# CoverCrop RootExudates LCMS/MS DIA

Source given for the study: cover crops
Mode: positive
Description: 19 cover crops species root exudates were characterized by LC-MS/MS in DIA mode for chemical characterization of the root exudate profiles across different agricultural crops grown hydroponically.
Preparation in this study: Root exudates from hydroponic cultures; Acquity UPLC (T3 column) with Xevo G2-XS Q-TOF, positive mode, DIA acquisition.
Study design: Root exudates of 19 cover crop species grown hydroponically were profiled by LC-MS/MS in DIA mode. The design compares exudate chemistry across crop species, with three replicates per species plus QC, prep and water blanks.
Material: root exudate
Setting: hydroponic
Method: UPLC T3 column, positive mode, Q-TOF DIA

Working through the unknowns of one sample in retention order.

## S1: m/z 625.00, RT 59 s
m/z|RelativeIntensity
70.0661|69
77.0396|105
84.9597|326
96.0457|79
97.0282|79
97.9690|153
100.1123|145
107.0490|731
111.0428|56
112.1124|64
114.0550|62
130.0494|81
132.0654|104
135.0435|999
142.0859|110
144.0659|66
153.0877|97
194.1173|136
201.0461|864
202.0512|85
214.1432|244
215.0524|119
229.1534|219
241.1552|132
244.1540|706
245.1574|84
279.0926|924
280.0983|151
Likely inorganic or metal-containing ion. A better scan would help confirm this.

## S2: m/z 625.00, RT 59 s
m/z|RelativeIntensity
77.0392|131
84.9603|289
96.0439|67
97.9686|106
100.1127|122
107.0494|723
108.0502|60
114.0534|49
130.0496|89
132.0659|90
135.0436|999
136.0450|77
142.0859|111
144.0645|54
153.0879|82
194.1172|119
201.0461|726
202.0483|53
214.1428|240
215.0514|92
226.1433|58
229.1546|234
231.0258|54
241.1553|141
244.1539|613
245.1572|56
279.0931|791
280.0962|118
Likely inorganic or metal-containing ion. A better scan would help confirm this.

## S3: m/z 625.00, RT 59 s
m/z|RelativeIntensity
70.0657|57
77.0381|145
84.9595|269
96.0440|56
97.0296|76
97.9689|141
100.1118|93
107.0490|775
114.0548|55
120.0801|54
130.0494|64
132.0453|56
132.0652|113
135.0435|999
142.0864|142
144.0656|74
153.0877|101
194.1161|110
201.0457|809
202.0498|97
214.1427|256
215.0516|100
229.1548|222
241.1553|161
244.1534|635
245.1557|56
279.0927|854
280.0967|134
Likely inorganic or metal-containing ion. A better scan would help confirm this.

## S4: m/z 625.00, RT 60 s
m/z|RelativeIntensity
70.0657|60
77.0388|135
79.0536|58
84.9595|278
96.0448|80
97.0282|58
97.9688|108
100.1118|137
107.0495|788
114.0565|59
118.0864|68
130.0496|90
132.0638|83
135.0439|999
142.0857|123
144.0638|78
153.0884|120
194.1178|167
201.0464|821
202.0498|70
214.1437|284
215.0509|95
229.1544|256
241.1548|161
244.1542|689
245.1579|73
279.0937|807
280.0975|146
Likely inorganic or metal-containing ion. A better scan would help confirm this.

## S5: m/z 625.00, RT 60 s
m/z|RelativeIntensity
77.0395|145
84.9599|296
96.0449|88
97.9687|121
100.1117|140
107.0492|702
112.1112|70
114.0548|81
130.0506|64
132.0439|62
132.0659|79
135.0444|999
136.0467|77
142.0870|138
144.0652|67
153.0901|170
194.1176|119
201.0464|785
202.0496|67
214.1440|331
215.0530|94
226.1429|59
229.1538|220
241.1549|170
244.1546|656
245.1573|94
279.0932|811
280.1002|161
Likely inorganic or metal-containing ion. A better scan would help confirm this.

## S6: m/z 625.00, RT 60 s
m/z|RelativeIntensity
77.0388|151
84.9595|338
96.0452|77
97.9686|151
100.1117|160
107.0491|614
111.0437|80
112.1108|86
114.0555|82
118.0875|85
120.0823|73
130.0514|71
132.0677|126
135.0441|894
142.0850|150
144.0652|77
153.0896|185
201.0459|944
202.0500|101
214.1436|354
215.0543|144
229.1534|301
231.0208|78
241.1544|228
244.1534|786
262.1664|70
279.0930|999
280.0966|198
Likely inorganic or metal-containing ion. A better scan would help confirm this.

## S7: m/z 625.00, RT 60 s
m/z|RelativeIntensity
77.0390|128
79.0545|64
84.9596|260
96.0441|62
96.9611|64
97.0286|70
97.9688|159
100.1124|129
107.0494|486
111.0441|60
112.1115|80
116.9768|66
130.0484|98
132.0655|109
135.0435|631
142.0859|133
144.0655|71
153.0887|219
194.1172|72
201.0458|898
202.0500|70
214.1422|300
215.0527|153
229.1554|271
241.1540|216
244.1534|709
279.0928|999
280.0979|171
Likely inorganic or metal-containing ion. A better scan would help confirm this.

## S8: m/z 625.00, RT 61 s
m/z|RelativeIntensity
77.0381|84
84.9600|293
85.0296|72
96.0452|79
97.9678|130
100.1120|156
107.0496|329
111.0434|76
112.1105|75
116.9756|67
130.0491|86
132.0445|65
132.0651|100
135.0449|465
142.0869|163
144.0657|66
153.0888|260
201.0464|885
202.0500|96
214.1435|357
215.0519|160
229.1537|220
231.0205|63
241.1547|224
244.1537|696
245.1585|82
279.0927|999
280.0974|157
Likely inorganic or metal-containing ion. A better scan would help confirm this.

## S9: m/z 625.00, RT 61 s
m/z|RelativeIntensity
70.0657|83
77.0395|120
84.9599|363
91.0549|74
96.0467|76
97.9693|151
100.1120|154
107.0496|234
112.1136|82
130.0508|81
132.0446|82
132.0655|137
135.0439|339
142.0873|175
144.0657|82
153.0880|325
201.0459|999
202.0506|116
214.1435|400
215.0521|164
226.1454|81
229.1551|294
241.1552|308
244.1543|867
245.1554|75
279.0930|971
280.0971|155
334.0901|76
Likely inorganic or metal-containing ion. A better scan would help confirm this.

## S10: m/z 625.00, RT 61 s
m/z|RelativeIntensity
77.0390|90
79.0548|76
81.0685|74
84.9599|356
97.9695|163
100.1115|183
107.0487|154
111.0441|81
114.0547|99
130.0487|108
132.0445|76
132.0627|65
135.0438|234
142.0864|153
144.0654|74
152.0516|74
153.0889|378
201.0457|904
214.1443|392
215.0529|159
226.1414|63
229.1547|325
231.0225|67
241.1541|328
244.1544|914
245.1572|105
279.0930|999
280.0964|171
Likely inorganic or metal-containing ion. A better scan would help confirm this.

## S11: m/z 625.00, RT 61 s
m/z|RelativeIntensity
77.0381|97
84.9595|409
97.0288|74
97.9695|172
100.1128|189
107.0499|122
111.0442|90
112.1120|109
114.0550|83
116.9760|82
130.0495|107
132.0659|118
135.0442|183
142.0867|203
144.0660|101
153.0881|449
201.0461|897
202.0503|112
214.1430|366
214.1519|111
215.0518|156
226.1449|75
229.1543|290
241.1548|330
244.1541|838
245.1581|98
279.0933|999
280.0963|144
Likely inorganic or metal-containing ion. A better scan would help confirm this.

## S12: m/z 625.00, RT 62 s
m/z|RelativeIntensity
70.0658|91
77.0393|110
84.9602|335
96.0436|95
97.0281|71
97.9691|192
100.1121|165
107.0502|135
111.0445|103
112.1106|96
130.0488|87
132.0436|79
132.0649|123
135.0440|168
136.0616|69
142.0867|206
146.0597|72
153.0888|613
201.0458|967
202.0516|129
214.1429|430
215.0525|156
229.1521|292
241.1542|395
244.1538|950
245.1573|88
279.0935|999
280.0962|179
Likely inorganic or metal-containing ion. A better scan would help confirm this.

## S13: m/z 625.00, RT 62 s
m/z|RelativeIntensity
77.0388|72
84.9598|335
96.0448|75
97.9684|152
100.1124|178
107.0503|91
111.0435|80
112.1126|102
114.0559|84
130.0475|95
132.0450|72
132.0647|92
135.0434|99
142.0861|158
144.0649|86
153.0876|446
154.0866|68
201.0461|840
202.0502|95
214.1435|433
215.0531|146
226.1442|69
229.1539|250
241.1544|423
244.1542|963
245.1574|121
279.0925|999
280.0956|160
Likely inorganic or metal-containing ion. A better scan would help confirm this.

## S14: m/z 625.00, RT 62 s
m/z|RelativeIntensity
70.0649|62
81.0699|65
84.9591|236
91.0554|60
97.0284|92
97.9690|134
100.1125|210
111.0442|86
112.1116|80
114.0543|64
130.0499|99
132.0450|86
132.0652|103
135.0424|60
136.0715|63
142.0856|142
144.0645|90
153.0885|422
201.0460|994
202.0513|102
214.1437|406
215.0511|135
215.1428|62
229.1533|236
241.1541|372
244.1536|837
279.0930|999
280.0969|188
Likely inorganic or metal-containing ion. A better scan would help confirm this.

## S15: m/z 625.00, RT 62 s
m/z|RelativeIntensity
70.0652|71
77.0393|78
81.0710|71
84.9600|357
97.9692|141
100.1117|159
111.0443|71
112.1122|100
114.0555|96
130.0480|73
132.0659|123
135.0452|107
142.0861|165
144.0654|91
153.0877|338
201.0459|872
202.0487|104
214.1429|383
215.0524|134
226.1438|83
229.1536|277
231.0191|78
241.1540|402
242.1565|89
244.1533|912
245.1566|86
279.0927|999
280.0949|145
Likely inorganic or metal-containing ion. A better scan would help confirm this.

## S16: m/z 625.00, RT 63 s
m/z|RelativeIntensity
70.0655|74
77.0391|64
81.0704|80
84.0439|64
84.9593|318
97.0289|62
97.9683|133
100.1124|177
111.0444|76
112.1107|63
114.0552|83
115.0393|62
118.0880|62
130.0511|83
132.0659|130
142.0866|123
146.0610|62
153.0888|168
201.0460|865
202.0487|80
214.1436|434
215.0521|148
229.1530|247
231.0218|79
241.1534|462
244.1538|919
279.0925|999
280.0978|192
Likely inorganic or metal-containing ion. A better scan would help confirm this.

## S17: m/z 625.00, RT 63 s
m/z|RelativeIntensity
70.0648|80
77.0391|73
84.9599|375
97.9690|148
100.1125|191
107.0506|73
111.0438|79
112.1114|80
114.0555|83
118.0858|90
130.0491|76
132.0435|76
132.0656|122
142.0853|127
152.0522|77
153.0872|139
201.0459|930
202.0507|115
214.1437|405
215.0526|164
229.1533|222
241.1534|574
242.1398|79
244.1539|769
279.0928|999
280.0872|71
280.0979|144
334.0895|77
Likely inorganic or metal-containing ion. A better scan would help confirm this.

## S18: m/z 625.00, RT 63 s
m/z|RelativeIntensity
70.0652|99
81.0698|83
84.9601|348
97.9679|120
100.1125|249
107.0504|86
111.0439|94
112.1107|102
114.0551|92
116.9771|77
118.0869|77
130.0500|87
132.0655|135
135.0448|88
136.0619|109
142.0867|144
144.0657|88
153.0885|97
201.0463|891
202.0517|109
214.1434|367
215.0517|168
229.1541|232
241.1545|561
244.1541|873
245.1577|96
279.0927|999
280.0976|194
Likely inorganic or metal-containing ion. A better scan would help confirm this.

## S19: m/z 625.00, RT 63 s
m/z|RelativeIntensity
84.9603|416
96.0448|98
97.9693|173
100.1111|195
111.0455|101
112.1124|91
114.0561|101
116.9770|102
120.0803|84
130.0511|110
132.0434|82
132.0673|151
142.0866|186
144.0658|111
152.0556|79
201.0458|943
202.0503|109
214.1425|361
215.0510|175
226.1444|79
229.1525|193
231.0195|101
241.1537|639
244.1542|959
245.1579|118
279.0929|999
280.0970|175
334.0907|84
Likely inorganic or metal-containing ion. A better scan would help confirm this.
